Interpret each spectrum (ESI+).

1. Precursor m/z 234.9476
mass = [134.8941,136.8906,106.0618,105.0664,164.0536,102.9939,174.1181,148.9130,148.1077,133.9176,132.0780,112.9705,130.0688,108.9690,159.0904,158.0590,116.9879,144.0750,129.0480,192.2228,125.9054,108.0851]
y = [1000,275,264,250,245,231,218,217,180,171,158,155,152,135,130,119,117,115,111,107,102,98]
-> No confident formula. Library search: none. Eluted at 30 s.

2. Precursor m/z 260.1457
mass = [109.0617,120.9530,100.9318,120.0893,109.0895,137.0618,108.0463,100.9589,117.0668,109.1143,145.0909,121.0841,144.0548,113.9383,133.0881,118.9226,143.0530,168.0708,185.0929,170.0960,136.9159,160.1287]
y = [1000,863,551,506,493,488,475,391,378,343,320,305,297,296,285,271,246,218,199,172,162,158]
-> By mass alone: 170.0960 C12H12N+. No confident formula. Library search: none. Eluted at 40 s.

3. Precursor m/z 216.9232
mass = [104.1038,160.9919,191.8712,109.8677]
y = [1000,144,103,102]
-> Best ion formula, uncertain: C5H4Cl3O3+. Some main peaks are unassigned, so the spectrum may be mixed. Eluted at 98 s.

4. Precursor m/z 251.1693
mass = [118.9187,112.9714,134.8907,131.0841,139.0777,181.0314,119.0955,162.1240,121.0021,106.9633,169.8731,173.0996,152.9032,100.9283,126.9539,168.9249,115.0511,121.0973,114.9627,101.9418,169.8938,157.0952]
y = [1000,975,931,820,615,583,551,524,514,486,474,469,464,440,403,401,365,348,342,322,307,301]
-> No confident formula. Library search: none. Eluted at 27 s.

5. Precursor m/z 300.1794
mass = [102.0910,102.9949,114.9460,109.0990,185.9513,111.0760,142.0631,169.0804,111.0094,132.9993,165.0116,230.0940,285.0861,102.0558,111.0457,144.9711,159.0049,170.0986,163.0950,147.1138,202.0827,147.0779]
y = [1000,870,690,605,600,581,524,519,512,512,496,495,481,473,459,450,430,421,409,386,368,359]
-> By mass alone: 102.0558 C4H8NO2+. No confident formula. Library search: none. Eluted at 170 s.

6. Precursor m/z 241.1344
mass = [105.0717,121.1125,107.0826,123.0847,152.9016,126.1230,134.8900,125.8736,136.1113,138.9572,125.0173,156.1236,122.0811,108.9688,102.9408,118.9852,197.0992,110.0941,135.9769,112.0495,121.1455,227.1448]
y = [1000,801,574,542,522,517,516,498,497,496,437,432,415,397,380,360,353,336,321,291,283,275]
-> By mass alone: 122.0811 C4H12NO3+. No confident formula. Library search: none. Eluted at 154 s.

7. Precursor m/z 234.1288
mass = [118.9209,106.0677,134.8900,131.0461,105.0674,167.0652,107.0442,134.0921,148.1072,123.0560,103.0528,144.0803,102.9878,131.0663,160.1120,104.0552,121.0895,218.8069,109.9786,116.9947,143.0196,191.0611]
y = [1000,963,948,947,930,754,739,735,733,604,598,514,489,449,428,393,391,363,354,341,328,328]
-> By mass alone: 144.0803 C10H10N+. No confident formula. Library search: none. Eluted at 77 s.

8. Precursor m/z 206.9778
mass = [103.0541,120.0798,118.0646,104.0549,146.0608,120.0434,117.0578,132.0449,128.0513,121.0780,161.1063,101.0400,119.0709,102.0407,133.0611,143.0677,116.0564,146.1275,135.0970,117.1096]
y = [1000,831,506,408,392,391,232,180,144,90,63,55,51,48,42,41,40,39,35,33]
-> No confident formula. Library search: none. Eluted at 112 s.

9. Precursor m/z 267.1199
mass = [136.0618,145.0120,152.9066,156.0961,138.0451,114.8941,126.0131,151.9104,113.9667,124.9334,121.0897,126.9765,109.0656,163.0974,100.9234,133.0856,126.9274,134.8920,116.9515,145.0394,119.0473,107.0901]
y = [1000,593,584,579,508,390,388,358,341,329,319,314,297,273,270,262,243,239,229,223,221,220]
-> By mass alone: 109.0656 C7H9O+. No confident formula. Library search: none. Eluted at 140 s.

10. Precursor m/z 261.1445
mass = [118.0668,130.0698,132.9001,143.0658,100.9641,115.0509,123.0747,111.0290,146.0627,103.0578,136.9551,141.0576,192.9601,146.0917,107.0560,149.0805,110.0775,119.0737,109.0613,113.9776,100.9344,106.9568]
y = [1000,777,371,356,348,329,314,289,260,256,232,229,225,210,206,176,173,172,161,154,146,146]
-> No confident formula. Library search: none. Eluted at 134 s.

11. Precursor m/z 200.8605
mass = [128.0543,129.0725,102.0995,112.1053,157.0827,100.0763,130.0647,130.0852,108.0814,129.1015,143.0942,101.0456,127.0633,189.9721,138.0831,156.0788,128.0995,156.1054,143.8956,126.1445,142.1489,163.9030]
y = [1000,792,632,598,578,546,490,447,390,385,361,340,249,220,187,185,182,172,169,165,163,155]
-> No confident formula. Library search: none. Eluted at 109 s.

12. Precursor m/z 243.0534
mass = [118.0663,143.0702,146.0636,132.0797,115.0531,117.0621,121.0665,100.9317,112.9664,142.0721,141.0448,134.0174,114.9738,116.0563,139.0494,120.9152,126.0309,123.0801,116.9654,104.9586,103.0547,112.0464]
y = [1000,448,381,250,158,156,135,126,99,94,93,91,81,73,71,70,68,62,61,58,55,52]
label = ["C8H8N+","C7H11O3+ (C3HClN2 lost)","","","","","","","","","C9H5N2+","","","","C6H7N2O2+","","","","","","C8H7+",""]
-> Best ion formula, uncertain: C10H12ClN2O3+. Eluted at 135 s.

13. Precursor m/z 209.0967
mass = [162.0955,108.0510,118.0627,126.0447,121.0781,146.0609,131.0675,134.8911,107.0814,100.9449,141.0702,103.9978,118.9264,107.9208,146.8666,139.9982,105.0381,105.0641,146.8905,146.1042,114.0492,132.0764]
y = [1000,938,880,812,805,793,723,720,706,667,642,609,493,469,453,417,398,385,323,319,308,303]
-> By mass alone: 141.0702 C11H9+, 107.0814 C3H11N2O2+. No confident formula. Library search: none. Eluted at 158 s.

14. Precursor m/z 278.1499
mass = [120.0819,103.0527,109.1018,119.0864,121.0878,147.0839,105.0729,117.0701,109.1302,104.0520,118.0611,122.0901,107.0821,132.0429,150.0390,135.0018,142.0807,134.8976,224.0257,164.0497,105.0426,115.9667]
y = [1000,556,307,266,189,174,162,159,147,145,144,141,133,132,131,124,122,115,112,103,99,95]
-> By mass alone: 120.0819 C8H10N+, 119.0864 C9H11+, 117.0701 C9H9+, 109.1018 C8H13+. Possible markers: 120.0819 (phenylalanine immonium). No confident formula. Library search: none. Eluted at 181 s.

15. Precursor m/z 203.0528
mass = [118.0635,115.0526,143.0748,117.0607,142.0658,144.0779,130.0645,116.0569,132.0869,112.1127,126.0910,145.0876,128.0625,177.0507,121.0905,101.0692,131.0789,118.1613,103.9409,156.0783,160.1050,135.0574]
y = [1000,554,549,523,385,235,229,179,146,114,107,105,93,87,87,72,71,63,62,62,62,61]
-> By mass alone: 142.0658 C10H8N+. No confident formula. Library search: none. Eluted at 152 s.

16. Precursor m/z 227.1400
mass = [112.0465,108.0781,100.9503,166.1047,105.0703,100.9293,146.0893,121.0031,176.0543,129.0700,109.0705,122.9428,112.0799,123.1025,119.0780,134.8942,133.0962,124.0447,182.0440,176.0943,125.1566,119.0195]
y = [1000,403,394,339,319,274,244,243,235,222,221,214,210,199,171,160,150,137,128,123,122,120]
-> By mass alone: 105.0703 C8H9+. No confident formula. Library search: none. Eluted at 160 s.

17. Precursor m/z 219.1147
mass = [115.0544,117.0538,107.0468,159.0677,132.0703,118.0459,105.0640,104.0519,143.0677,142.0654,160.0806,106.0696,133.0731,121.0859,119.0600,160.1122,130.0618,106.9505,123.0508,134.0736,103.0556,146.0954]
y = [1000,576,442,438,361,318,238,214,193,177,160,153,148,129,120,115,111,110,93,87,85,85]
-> Best ion formula, uncertain: C12H15N2O2+. Some main peaks are unassigned, so the spectrum may be mixed. Eluted at 156 s.

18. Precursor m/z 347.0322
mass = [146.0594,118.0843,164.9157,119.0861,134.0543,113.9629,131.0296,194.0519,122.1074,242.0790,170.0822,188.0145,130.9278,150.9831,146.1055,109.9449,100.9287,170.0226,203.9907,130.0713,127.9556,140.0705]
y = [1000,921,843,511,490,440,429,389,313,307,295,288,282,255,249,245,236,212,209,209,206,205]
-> By mass alone: 119.0861 C9H11+. No confident formula. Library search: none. Eluted at 133 s.

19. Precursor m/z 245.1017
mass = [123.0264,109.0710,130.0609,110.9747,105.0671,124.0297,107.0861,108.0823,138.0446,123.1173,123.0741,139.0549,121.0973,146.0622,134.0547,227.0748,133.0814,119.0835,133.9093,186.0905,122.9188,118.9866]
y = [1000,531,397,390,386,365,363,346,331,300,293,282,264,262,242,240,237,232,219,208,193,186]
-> By mass alone: 107.0861 C8H11+. No confident formula. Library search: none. Eluted at 171 s.

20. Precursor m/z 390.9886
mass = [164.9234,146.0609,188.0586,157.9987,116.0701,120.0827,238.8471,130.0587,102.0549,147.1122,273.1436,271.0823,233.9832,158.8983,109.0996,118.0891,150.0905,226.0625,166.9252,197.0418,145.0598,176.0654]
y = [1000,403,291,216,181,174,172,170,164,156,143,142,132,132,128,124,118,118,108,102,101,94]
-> By mass alone: 147.1122 C6H15N2O2+, 116.0701 C5H10NO2+, 102.0549 C4H8NO2+. No confident formula. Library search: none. Eluted at 132 s.

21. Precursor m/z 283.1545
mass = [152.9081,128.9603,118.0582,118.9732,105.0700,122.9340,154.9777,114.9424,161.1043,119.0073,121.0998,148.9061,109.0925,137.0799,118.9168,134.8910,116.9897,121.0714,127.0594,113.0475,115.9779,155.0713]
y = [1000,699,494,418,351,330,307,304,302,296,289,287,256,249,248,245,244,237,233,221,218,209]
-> Best ion formula, uncertain: C15H23O5+. Some main peaks are unassigned, so the spectrum may be mixed. Eluted at 176 s.

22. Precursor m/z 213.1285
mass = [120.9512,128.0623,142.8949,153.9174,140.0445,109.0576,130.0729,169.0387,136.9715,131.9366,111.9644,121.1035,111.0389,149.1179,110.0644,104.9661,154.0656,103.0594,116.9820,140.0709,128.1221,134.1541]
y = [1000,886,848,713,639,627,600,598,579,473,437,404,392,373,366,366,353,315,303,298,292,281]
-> By mass alone: 149.1179 C7H17O3+. No confident formula. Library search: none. Eluted at 71 s.

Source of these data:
Listed for the study as a whole: rat, mouse
Instrument: 6530 QTOF/MS
Preparation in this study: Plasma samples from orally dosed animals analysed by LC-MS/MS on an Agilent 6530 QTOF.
Time: 2 h
Material: plasma
Data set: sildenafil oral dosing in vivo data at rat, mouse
